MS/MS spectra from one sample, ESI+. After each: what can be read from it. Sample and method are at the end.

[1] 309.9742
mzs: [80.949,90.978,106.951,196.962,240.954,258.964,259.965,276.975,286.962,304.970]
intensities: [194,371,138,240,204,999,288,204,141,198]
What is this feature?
Likely inorganic or metal-containing ion. (p = 0.80). Elutes at 0.9 min.

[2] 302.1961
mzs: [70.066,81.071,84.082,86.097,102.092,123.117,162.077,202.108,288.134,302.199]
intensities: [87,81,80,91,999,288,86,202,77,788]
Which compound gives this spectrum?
Candidate ion formulas, none certain: C15H28NO5+, score 0.80. If right, neutral C15H27NO5, [M+H]+. Under C15H28NO5+: fragments: 202.108 C9H16NO4+, 162.077 C6H12NO4+, 123.117 C9H15+, 102.092 C5H12NO+, 86.097 C5H12N+, 84.082 C5H10N+, 81.071 C6H9+, 70.066 C4H8N+. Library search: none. Elutes at 1.2 min.

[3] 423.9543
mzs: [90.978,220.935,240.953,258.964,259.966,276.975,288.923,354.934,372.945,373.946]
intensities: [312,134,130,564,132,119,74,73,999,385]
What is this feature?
Likely inorganic or metal-containing ion. (p = 0.80). Elutes at 0.9 min.

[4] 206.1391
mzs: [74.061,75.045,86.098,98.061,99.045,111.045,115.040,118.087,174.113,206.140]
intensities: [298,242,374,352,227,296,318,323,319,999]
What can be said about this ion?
Likely formula C9H19NO4 ([M+H]+, ion C9H20NO4+). (p = 0.73). Elutes at 1.9 min.
Fragment ions: 206.140 = C9H20NO4+ precursor; 174.113 = C8H16NO3+ (CH4O lost); 118.087 = C5H12NO2+ (C4H8O2 lost); 111.045 = C6H7O2+ (C3H13NO2 lost); 99.045 = C5H7O2+ (C4H13NO2 lost); 98.061 = C5H8NO+ (C4H12O3 lost); 86.098 = C5H12N+ (C4H8O4 lost); 75.045 = C3H7O2+ (C6H13NO2 lost); 74.061 = C3H8NO+ (C6H12O3 lost)

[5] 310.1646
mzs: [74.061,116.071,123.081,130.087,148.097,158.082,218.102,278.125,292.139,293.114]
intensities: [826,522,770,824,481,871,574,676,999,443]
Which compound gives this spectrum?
Small ions: 148.097 C6H14NO3+, 130.087 C6H12NO2+, 116.071 C5H10NO2+. No formula scored well. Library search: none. Elutes at 1.3 min.

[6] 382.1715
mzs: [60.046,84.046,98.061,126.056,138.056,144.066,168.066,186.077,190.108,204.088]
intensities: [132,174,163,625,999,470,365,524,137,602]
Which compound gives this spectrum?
Tentatively alpha-Fucp-(1->3)-GlcpNAcOMe, COC1OC(CO)C(O)C(OC2OC(C)C(O)C(O)C2O)C1NC(C)=O or a related isomer (C15H27NO10, [M+H]+). Likely class: Organooxygen compounds. (p = 0.51). Elutes at 1.8 min.
Fragment ions: 204.088 = C8H14NO5+ (C7H14O5 lost); 190.108 = C8H16NO4+ (C7H12O6 lost); 186.077 = C8H12NO4+ (C7H16O6 lost); 168.066 = C8H10NO3+; 144.066 = C6H10NO3+; 138.056 = C7H8NO2+; 126.056 = C6H8NO2+; 98.061 = C5H8NO+; 84.046 = C4H6NO+; 60.046 = C2H6NO+

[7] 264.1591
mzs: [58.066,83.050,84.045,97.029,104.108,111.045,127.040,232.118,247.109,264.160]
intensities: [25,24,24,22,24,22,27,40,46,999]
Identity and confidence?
Best ion formula, uncertain: C15H22NO3+. The call may need more than this one scan. (p = 0.71). Elutes at 1.2 min.
Fragment ions: 264.160 = C15H22NO3+ precursor; 127.040 = C6H7O3+ (C9H15N lost); 111.045 = C6H7O2+ (C9H15NO lost); 104.108 = C5H14NO+ (C10H8O2 lost); 97.029 = C5H5O2+ (C10H17NO lost); 84.045 = C4H6NO+ (C11H16O2 lost); 83.050 = C5H7O+ (C10H15NO2 lost); 58.066 = C3H8N+

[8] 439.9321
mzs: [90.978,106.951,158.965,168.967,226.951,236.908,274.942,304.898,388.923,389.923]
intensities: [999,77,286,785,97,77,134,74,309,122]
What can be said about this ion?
Likely inorganic or metal-containing ion. (p = 0.80). Elutes at 1.0 min.

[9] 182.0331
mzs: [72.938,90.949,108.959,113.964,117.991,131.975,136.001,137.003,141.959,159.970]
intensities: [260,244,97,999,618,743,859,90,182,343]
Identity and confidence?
Likely inorganic or metal-containing ion. (p = 0.80). Elutes at 0.9 min.

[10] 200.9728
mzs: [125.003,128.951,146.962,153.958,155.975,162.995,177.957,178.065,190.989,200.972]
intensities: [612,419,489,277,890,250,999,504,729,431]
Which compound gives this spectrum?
Likely iron adduct ion: FeC6H6N2ONa+. (p = 0.96). Elutes at 0.9 min.

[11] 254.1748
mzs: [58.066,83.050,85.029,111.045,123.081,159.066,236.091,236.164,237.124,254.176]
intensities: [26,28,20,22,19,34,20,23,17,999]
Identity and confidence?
Best ion formula, uncertain: C14H24NO3+. (p = 0.82). Elutes at 1.2 min.
Fragment ions: 254.176 = C14H24NO3+ precursor; 111.045 = C6H7O2+ (C8H17NO lost); 85.029 = C4H5O2+ (C10H19NO lost); 83.050 = C5H7O+ (C9H17NO2 lost); 58.066 = C3H8N+ (C11H16O3 lost)

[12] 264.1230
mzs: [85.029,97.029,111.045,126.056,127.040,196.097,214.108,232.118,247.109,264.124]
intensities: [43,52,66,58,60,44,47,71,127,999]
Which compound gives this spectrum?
The ion is C14H18NO4+. (p = 0.96). Elutes at 1.2 min.
Fragment ions: 264.124 = C14H18NO4+ precursor; 214.108 = C10H16NO4+ (C4H2 lost); 196.097 = C10H14NO3+ (C4H4O lost); 127.040 = C6H7O3+ (C8H11NO lost); 126.056 = C6H8NO2+ (C8H10O2 lost); 111.045 = C6H7O2+ (C8H11NO2 lost); 97.029 = C5H5O2+ (C9H13NO2 lost); 85.029 = C4H5O2+ (C10H13NO2 lost)

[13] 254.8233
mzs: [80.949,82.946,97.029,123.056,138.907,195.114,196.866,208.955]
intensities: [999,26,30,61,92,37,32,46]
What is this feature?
Likely inorganic or metal-containing ion. (p = 0.80). Elutes at 1.1 min.

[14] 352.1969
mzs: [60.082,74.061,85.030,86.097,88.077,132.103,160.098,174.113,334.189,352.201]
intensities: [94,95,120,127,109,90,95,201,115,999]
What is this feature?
Losses from the precursor: H2O to 334.189. Small ions: 174.113 C8H16NO3+, 160.098 C7H14NO3+, 132.103 C6H14NO2+, 88.077 C4H10NO+, 86.097 C5H12N+. No formula scored well. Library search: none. Elutes at 1.8 min.

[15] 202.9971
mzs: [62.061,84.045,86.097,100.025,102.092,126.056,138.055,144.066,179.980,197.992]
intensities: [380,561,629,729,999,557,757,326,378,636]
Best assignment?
No formula scored well. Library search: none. Elutes at 1.3 min.

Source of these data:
Listed for the study as a whole: Synechococcus, environmental samples
Mass spectrometer: Q Exactive
Sample metadata: method: Pos mode, MS2; material: marine DOM
Title: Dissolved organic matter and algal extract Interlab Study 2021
